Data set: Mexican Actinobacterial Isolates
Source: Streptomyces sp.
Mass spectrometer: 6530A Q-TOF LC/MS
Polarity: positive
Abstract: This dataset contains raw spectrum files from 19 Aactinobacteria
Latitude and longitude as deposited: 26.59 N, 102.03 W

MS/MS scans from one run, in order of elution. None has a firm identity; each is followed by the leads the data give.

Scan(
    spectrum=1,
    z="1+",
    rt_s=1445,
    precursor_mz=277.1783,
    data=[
    (57.069, 27, "C4H9+"),
    (157.096, 20),
    (161.096, 44, "C11H13O+"),
    (164.089, 6),
    (171.140, 25, "C10H19O2+"),
    (179.104, 66),
    (228.080, 12),
    (235.170, 100, "C15H23O2+")
]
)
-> C17H25O3+; most likely C17H24O3 as [M+H]+. No structure assigned.
Chance of each structure for C17H24O3 [M+H]+: 6% (2,6-ditert-butyl-4-formylphenyl) acetate, CC(=O)Oc1c(C(C)(C)C)cc(C=O)cc1C(C)(C)C | 4% (2,4-ditert-butyl-6-formylphenyl) acetate, CC(=O)Oc1c(C=O)cc(C(C)(C)C)cc1C(C)(C)C | 4% (3,6-ditert-butyl-2-formylphenyl) acetate, CC(=O)Oc1c(C(C)(C)C)ccc(C(C)(C)C)c1C=O | 86% other

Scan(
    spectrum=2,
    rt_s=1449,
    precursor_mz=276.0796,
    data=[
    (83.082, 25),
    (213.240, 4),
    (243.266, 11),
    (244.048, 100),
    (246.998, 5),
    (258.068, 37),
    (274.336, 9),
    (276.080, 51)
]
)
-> Tentative composition C13H14N3O2S+.

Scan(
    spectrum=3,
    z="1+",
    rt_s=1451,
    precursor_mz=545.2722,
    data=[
    (55.053, 28, "C4H7+"),
    (57.071, 100, "C4H9+"),
    (71.080, 10),
    (81.068, 74, "C6H9+"),
    (83.087, 9, "C6H11+"),
    (95.083, 21),
    (97.100, 12, "C7H13+"),
    (109.112, 35),
    (123.113, 12),
    (127.035, 17),
    (129.094, 7),
    (173.021, 20, "C3H10O6P+"),
    (174.061, 36),
    (199.106, 13),
    (199.976, 4),
    (229.221, 7),
    (267.172, 9),
    (267.210, 6),
    (285.246, 86),
    (313.992, 9),
    (376.196, 9),
    (426.497, 6),
    (436.206, 8)
]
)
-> Tentatively the lipid LPI 14:0 (C23H45O12P, [M+H]+). This scan alone may not settle the call.

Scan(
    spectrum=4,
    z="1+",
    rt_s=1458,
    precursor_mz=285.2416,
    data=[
    (55.053, 85, "C4H7+"),
    (57.069, 81, "C4H9+"),
    (59.049, 51, "C3H7O+"),
    (73.098, 8),
    (85.097, 100),
    (89.061, 14),
    (159.114, 27),
    (196.051, 9),
    (215.151, 5)
]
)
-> Tentative composition C17H33O3+. This scan alone may not settle the call.

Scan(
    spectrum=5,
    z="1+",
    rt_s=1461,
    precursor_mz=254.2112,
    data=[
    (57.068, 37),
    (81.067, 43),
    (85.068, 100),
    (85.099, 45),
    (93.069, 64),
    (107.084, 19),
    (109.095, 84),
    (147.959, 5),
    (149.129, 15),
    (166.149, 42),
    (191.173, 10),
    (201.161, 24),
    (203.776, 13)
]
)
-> Tentative composition C15H28NO2+. This scan alone may not settle the call. Some main peaks are unassigned, so the spectrum may be mixed.

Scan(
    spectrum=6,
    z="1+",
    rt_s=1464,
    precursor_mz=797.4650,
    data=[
    (95.011, 100, "C5H3O2+"),
    (95.085, 15, "C7H11+"),
    (97.027, 63, "C5H5O2+"),
    (101.024, 19, "C4H5O3+"),
    (121.101, 21, "C9H13+"),
    (125.089, 27),
    (135.115, 31, "C10H15+"),
    (139.117, 25),
    (141.021, 31),
    (145.099, 22),
    (161.132, 28, "C12H17+"),
    (163.148, 5, "C12H19+"),
    (177.164, 5, "C13H21+"),
    (203.183, 47),
    (233.176, 14, "C12H25O4+"),
    (247.204, 5, "C17H27O+"),
    (257.238, 9),
    (301.268, 4),
    (423.350, 39, "C26H47O4+"),
    (427.103, 9)
]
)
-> Tentative composition C42H69O14+. This scan alone may not settle the call.

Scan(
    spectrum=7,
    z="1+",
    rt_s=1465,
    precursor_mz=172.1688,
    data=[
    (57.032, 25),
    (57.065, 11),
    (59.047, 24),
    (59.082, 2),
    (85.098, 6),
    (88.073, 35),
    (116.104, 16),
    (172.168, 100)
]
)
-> Composition C10H22NO+; not identified further. This scan alone may not settle the call.

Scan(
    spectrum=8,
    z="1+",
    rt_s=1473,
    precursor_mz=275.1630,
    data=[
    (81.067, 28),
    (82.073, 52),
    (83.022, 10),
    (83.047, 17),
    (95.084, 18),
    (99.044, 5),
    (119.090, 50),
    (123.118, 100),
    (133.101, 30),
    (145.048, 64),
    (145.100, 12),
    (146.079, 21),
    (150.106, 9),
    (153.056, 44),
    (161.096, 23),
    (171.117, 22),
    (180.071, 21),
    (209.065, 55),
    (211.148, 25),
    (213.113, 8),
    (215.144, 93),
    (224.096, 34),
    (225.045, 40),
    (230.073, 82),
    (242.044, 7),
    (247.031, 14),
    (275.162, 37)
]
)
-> Tentative composition C15H24NaO3+. Another ion of the same compound would help confirm this.

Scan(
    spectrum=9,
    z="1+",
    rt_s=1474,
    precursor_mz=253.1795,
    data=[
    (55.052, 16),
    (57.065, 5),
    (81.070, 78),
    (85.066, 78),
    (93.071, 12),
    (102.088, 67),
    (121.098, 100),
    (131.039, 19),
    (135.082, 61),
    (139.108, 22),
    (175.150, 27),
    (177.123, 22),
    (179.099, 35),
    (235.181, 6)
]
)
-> Composition C15H25O3+; not identified further. This scan alone may not settle the call. Some main peaks are unassigned, so the spectrum may be mixed.

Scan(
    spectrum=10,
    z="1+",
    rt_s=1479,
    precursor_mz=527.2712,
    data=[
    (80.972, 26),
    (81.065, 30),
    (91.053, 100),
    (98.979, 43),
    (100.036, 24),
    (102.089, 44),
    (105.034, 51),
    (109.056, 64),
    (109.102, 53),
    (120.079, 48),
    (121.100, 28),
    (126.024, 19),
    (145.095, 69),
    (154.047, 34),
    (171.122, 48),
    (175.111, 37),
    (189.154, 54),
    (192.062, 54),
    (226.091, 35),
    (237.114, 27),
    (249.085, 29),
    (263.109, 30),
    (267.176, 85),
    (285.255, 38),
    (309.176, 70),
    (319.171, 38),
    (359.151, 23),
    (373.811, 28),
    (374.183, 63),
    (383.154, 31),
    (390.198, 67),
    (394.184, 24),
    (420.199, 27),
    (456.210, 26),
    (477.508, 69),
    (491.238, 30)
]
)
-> By mass alone: 145.095 C6H13N2O2+, 109.102 C8H13+. No formula scored well. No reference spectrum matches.

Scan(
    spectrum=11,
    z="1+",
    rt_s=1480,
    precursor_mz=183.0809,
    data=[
    (77.038, 15, "C6H5+"),
    (97.961, 14),
    (105.033, 100, "C7H5O+"),
    (183.077, 4)
]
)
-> C13H11O+; most likely C13H10O as [M+H]+. No structure assigned.
Chance of each structure for C13H10O [M+H]+: 32% Benzophenone, O=C(c1ccccc1)c1ccccc1 | 68% other

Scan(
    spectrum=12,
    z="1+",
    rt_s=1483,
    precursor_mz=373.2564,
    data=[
    (67.052, 24, "C5H7+"),
    (83.080, 10),
    (101.057, 15),
    (107.907, 4),
    (109.060, 9),
    (109.101, 100, "C8H13+")
]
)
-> Composition C20H37O6+; not identified further. This scan alone may not settle the call.
Chance of each structure: 8% verbalactone, CCCCCC1CC(O)CC(=O)OC(CCCCC)CC(O)CC(=O)O1 as [M+H]+ | 4% 4-Hydroxy-10-methyl-2-oxecanone, CC1CCCCCC(O)CC(=O)O1 as [2M+H]+ | 3% 4-hydroxy-6-(3-methylbutyl)oxan-2-one, CC(C)CCC1CC(O)CC(=O)O1 as [2M+H]+ | 3% 4-hydroxy-6-pentyloxan-2-one, CCCCCC1CC(O)CC(=O)O1 as [2M+H]+ | 82% other

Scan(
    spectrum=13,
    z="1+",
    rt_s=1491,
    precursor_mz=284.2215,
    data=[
    (55.054, 39, "C4H7+"),
    (57.071, 19, "C4H9+"),
    (67.052, 17, "C5H7+"),
    (69.036, 29),
    (81.069, 25, "C6H9+"),
    (83.058, 4),
    (83.084, 25, "C6H11+"),
    (95.087, 26),
    (97.101, 11, "C7H13+"),
    (100.079, 4),
    (101.055, 9),
    (105.064, 8),
    (109.062, 6),
    (109.107, 7),
    (112.111, 15, "C7H14N+"),
    (121.101, 100, "C9H13+"),
    (122.098, 24, "C8H12N+"),
    (123.111, 18),
    (133.907, 8),
    (137.128, 16),
    (149.129, 9),
    (177.166, 6),
    (203.172, 9),
    (224.084, 16),
    (253.057, 8)
]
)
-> C16H30NO3+; most likely C16H29NO3 as [M+H]+. No structure assigned.

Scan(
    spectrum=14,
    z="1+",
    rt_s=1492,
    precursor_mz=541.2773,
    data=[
    (69.070, 43, "C5H9+"),
    (81.068, 43, "C6H9+"),
    (95.089, 19),
    (96.078, 21),
    (98.982, 9, "H4O4P+"),
    (121.103, 31, "C9H13+"),
    (125.132, 25, "C9H17+"),
    (155.008, 100),
    (243.221, 7),
    (245.176, 46, "C13H25O4+"),
    (481.232, 16)
]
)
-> Tentative composition C24H46O11P+. Another ion of the same compound would help confirm this.

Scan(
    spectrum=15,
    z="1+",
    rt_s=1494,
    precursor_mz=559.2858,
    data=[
    (55.055, 12, "C4H7+"),
    (57.035, 11, "C3H5O+"),
    (57.070, 65, "C4H9+"),
    (67.055, 13, "C5H7+"),
    (68.924, 4),
    (69.069, 20, "C5H9+"),
    (71.085, 50, "C5H11+"),
    (81.071, 25, "C6H9+"),
    (83.051, 7, "C5H7O+"),
    (83.085, 13, "C6H11+"),
    (85.064, 12, "C5H9O+"),
    (85.103, 43),
    (86.058, 5),
    (95.086, 25, "C7H11+"),
    (97.098, 20),
    (109.101, 12, "C8H13+"),
    (111.114, 4),
    (123.113, 5),
    (128.066, 5),
    (173.028, 5, "C3H9O8+"),
    (243.227, 29),
    (299.257, 100, "C18H35O3+")
]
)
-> Tentatively the lipid LPI 15:0 (C24H47O12P, [M+H]+).

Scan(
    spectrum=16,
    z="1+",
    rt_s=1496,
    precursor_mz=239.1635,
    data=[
    (55.054, 62, "C4H7+"),
    (67.053, 100, "C5H7+"),
    (69.068, 16, "C5H9+"),
    (71.079, 7),
    (79.055, 48, "C6H7+"),
    (81.069, 25, "C6H9+"),
    (83.047, 53, "C5H7O+"),
    (83.083, 31),
    (83.109, 7),
    (83.965, 10),
    (93.073, 24),
    (95.091, 27),
    (99.043, 38, "C5H7O2+"),
    (107.080, 12),
    (113.058, 34, "C6H9O2+"),
    (123.110, 13),
    (127.037, 20, "C6H7O3+"),
    (133.100, 30, "C10H13+"),
    (135.111, 30),
    (157.101, 36, "C12H13+")
]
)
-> Tentative composition C14H23O3+. This scan alone may not settle the call.
